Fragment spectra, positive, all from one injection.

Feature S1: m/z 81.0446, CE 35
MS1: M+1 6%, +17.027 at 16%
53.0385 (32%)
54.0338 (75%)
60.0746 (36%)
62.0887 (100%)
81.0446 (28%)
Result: Tentative composition C4H5N2+. A better scan would help confirm this. Retention 451 s.

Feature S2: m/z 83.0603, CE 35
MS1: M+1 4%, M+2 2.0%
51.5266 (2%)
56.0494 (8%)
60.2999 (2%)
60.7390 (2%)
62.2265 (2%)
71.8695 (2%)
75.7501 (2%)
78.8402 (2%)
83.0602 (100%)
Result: The ion is C4H7N2+. A better scan would help confirm this. Retention 452 s.

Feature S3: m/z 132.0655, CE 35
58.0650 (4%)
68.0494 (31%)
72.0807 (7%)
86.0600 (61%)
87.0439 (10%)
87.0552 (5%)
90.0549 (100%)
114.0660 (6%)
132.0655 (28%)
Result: Likely N-acetylalanine, CC(=O)NC(C)C(=O)O (C5H9NO3, [M+H]+). Confidence 0.72. The spectrum may be mixed. Retention 458 s.
Fragment ions: m/z 132.0655 precursor; m/z 90.0549 C3H8NO2+; m/z 87.0439 C4H7O2+; m/z 86.0600 C4H8NO+; m/z 68.0494 C4H6N+; m/z 58.0650 C3H8N+
Ranked candidates for C5H9NO3 [M+H]+: N-acetylalanine, CC(=O)NC(C)C(=O)O (0.72); none of these (0.28)

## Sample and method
Sample origin: Homo sapiens
MS platform: Thermo Orbitrap Fusion Lumos Tribrid
Clinical group: leukemia
Material: pre-infusion CD19 CAR-T cells
Method: HILIC positive mode
Sample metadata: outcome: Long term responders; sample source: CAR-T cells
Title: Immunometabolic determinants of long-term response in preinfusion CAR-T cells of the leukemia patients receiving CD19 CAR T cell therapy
